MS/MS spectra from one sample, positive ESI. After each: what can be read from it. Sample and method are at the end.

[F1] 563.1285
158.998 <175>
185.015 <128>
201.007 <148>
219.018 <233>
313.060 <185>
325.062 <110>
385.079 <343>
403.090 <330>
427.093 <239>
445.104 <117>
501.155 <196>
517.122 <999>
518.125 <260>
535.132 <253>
Tentative formulas, best first: C32H23N2O6S+, score 0.09. Precursor loses CO to 535.132, CH2O2 to 517.122. RT 3.2 min.

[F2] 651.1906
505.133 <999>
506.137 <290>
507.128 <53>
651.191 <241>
Best ion formula, uncertain: C28H36NaO16+. Estimated probability 0.62. RT 3.8 min.
Ranked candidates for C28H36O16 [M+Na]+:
  COc1cc(OC2OC(COC(=O)c3cc(OC)c(OC4OC(C)C(O)C(O)C4O)c(OC)c3)C(O)C(O)C2O)ccc1O (14%)
  something else (86%)

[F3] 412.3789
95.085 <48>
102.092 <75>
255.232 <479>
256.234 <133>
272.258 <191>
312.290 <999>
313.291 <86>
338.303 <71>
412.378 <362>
Fragment formulas: 312.290 C19H38NO2+, 272.258 C16H34NO2+, 255.232 C16H31O2+. C25H50NO3+; most likely C25H49NO3 as [M+H]+. No structure assigned. Class: Fatty Acyls. Estimated probability 0.88. RT 7.2 min.
Ranked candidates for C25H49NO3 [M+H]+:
  CCCCCCCCCCCCCC(=O)OCCN1C(C)(C)CC(O)CC1(C)C (in silico) (18%)
  something else (82%)

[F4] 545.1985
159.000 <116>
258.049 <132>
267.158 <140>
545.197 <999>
Best ion formula, uncertain: C26H34NaO11+. This scan alone may not settle the call. Estimated probability 0.82. RT 4.0 min.

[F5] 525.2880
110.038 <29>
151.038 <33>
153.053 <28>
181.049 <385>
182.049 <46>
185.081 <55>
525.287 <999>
[M+Na]+ of C22H46O12, probably undecaethylene glycol, OCCOCCOCCOCCOCCOCCOCCOCCOCCOCCOCCO. This ion alone may not settle the call. Estimated probability 0.78. RT 3.8 min.

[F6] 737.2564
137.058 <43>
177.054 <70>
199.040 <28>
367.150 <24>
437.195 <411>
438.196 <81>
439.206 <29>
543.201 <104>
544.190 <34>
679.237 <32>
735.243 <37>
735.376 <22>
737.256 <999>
C40H42NaO12+; most likely C40H42O12 as [M+Na]+. No structure assigned. This scan alone may not settle the call. Estimated probability 0.85. RT 6.4 min.
Ranked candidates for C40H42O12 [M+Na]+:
  COc1cc(C=CC(=O)OCC(Cc2ccc(O)c(OC)c2)C(COC(=O)C=Cc2ccc(O)c(OC)c2)Cc2ccc(O)c(OC)c2)ccc1O (31%)
  COc1ccc(C=CC(=O)OCC(Cc2ccc(O)c(OC)c2)C(COC(=O)C=Cc2ccc(O)c(OC)c2)Cc2ccc(O)c(OC)c2)cc1O (11%)
  something else (58%)

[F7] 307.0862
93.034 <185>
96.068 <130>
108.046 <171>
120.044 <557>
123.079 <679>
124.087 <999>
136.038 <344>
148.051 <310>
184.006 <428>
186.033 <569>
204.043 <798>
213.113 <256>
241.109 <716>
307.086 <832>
Assigned ions: 241.109 C13H13N4O+, 204.043 C6H10N3O3S+, 186.033 C6H8N3O2S+, 184.006 C7H6NO3S+, 124.087 C6H10N3+, 120.044 C7H6NO+. [M+H]+ of C13H14N4O3S, probably Cc1cc(C)nc(NS(=O)(=O)c2ccc(NC=O)cc2)n1. Class: Benzene and substituted derivatives. Estimated probability 0.72. RT 3.3 min.
Ranked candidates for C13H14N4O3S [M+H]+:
  Cc1cc(C)nc(NS(=O)(=O)c2ccc(NC=O)cc2)n1 (72%)
  something else (28%)

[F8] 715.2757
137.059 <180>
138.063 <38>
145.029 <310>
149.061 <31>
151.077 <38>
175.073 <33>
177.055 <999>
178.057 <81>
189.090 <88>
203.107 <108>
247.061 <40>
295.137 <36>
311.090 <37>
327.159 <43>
Peaks explained: 177.055 C10H9O3+, 145.029 C9H5O2+. Best ion formula, uncertain: C40H43O12+. Estimated probability 0.88. RT 6.4 min.

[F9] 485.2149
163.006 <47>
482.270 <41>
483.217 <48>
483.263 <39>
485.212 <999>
Best ion formula, uncertain: C25H34NaO8+. This scan alone may not settle the call. RT 4.8 min.

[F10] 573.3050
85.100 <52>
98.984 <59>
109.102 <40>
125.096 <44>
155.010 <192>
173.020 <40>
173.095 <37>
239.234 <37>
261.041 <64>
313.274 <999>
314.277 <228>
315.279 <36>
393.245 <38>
Peaks explained: 313.274 C19H37O3+, 261.041 C13H9O6+, 155.010 C3H8O5P+, 98.984 H4O4P+. Likely the lipid LPI 16:0 (C25H49O12P, [M+H]+). Estimated probability 0.89. RT 6.8 min.

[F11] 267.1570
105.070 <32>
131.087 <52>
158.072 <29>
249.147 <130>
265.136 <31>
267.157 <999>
Fragment formulas: 249.147 C13H22NaO3+, 105.070 C8H9+. Best ion formula, uncertain: C13H24NaO4+. Estimated probability 0.83. RT 3.9 min.

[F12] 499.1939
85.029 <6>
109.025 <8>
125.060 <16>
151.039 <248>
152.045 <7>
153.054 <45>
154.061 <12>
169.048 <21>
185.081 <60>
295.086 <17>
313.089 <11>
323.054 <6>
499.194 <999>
C25H32NaO9+; most likely C25H32O9 as [M+Na]+. No structure assigned. This ion alone may not settle the call. Estimated probability 0.87. RT 4.3 min.

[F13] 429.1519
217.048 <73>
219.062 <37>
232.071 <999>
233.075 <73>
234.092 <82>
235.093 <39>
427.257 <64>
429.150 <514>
Tentatively COc1cc(C(O)C(CO)Oc2c(OC)cc(C=CCO)cc2OC)ccc1O (C21H26O8, [M+Na]+). Estimated probability 0.59. RT 4.2 min.
Ranked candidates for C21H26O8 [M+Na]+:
  COc1cc(C(O)C(CO)Oc2c(OC)cc(C=CCO)cc2OC)ccc1O (59%)
  COc1ccc(C(O)C(CO)Oc2c(OC)cc(C=CCO)cc2OC)cc1O (4%)
  something else (37%)

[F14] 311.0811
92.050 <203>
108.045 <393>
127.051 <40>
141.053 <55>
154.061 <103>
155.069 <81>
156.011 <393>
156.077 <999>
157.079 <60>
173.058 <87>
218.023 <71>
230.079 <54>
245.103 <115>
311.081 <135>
Fragments: 156.077 C6H10N3O2+, 108.045 C6H6NO+. [M+H]+ of C12H14N4O4S, probably Sulfadimethoxine, COc1cc(NS(=O)(=O)c2ccc(N)cc2)nc(OC)n1. Class: Benzene and substituted derivatives. Estimated probability 0.79. RT 4.5 min.
Ranked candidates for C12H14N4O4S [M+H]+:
  Sulfadimethoxine, COc1cc(NS(=O)(=O)c2ccc(N)cc2)nc(OC)n1 (79%)
  sulphamoprine, COc1cc(OC)nc(NS(=O)(=O)c2ccc(N)cc2)n1 (9%)
  Sulfadoxine, COc1ncnc(NS(=O)(=O)c2ccc(N)cc2)c1OC (5%)
  something else (7%)

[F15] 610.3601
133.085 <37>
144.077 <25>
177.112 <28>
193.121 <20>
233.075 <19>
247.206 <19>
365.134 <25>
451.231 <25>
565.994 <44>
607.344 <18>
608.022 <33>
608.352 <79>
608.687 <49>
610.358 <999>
Best ion formula, uncertain: C33H48N5O6+. This ion alone may not settle the call. Estimated probability 0.77. RT 7.4 min.

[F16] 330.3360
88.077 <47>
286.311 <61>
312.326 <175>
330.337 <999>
Peaks explained: 312.326 C20H42NO+, 286.311 C18H40NO+. C20H44NO2+; most likely C20H43NO2 as [M+H]+. No structure assigned. Estimated probability 0.72. RT 7.1 min.

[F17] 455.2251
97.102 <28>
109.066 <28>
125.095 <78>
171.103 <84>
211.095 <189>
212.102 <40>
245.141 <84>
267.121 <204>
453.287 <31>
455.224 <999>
Best ion formula, uncertain: C21H36NaO9+. RT 5.4 min.

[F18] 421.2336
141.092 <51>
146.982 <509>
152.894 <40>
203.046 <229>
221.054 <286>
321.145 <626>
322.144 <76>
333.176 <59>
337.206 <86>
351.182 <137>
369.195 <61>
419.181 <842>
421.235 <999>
Fragment formulas: 321.145 C12H27NaO6P+, 221.054 C6H15NaO5P+, 146.982 C2H5NaO4P+. C18H39NaO7P+; most likely C18H39O7P as [M+Na]+. No structure assigned. Estimated probability 0.94. RT 7.4 min.
Ranked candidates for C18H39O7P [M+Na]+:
  Tri(butoxyethyl)phosphate, CCCCOCCOP(=O)(OCCOCCCC)OCCOCCCC (16%)
  something else (84%)

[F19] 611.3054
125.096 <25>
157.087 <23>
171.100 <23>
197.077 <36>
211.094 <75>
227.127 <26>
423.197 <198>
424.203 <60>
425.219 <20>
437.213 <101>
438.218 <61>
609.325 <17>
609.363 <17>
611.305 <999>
Fragments: 437.213 C21H34NaO8+, 423.197 C20H32NaO8+, 211.094 C9H16NaO4+, 125.096 C8H13O+. Best ion formula, uncertain: C29H48NaO12+. RT 6.2 min.

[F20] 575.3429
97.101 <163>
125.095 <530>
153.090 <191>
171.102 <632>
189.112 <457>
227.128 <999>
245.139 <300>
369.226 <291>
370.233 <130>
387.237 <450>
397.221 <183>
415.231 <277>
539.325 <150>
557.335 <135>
Fragment formulas: 227.128 C12H19O4+, 189.112 C9H17O4+, 171.102 C9H15O3+, 125.095 C8H13O+. Best ion formula, uncertain: C29H51O11+. RT 6.3 min.

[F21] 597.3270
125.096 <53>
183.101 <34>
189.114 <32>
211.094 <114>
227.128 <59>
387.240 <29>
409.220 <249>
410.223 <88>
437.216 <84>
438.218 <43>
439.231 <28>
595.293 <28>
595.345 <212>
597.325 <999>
Main product ions: 437.216 C21H34NaO8+, 211.094 C9H16NaO4+. Best ion formula, uncertain: C29H50NaO11+. RT 6.3 min.

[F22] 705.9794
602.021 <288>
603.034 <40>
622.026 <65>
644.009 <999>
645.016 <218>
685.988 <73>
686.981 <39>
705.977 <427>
Not annotated. RT 1.8 min.

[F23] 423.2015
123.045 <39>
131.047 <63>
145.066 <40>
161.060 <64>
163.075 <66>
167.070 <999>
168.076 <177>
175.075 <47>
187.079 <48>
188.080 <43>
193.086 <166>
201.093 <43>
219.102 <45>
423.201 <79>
Tentatively 5,5'-Dimethoxysecoisolariciresinol, COc1cc(CC(CO)C(CO)Cc2cc(OC)c(O)c(OC)c2)cc(OC)c1O (C22H30O8, [M+H]+). Class: Dibenzylbutane lignans. Estimated probability 0.53. RT 4.1 min.
Ranked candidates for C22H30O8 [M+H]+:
  5,5'-Dimethoxysecoisolariciresinol, COc1cc(CC(CO)C(CO)Cc2cc(OC)c(O)c(OC)c2)cc(OC)c1O (53%)
  COc1cc(CC(O)C(O)CC(O)CCc2cc(OC)c(O)c(OC)c2)ccc1O (4%)
  something else (43%)

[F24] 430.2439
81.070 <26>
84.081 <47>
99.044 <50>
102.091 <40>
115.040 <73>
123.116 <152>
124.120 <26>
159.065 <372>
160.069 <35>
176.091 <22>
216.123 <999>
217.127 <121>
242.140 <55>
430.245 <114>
Assigned ions: 216.123 C10H18NO4+, 159.065 C7H11O4+, 123.116 C9H15+, 115.040 C5H7O3+. [M+H]+ of C21H35NO8, probably COC(=O)CCC(=O)OCCN1C(C)(C)CC(OC(=O)CCC(=O)OC)CC1(C)C. Class: Carboxylic acids and derivatives. Estimated probability 0.78. RT 4.0 min.
Ranked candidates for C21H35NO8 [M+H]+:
  COC(=O)CCC(=O)OCCN1C(C)(C)CC(OC(=O)CCC(=O)OC)CC1(C)C (78%)
  something else (22%)

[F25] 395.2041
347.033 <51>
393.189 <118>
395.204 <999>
Ion formula C19H32NaO7+; adduct and structure open. This ion alone may not settle the call. RT 4.2 min.

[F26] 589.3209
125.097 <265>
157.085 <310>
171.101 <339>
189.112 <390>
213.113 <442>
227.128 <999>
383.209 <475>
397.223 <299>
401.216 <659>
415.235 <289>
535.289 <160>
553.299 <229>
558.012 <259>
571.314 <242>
Fragment formulas: 401.216 C20H33O8+, 383.209 C20H31O7+, 227.128 C12H19O4+, 213.113 C11H17O4+. Best ion formula, uncertain: C29H49O12+. RT 6.2 min.

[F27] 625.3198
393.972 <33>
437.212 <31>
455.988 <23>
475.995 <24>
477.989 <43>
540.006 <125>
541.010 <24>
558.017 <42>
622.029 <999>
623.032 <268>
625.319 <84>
Best ion formula, uncertain: C30H50NaO12+. This scan alone may not settle the call. Some main peaks are unassigned, so the spectrum may be mixed. RT 6.4 min.

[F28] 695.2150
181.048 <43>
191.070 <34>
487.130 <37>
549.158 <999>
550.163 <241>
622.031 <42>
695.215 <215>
Best ion formula, uncertain: C30H40NaO17+. Estimated probability 0.74. RT 4.1 min.

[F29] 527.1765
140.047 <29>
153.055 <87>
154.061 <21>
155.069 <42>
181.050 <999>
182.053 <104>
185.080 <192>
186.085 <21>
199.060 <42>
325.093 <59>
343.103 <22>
Assigned ions: 325.093 C15H17O8+, 185.080 C9H13O4+, 181.050 C9H9O4+, 153.055 C8H9O3+. [M+H]+ of C24H30O13; a weak lead is COc1cc(C(=O)OCC2OC(Oc3cc(OC)c(OC)c(OC)c3)C(O)C(O)C2O)cc(OC)c1O or something close to it. Estimated probability 0.53. RT 4.3 min.
Ranked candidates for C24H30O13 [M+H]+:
  COc1cc(C(=O)OCC2OC(Oc3cc(OC)c(OC)c(OC)c3)C(O)C(O)C2O)cc(OC)c1O (12%)
  COc1cc(OC)c(OC2OC(COC(=O)c3cc(OC)c(O)c(OC)c3)C(O)C(O)C2O)c(OC)c1 (in silico) (4%)
  something else (84%)

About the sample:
Organism: Homo sapiens
Mass spectrometer: maXis
Study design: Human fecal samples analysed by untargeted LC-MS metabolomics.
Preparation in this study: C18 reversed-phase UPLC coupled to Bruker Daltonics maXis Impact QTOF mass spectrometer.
Material: feces
Method: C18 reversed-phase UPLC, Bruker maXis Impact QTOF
Study: ONR - Human- QTOF
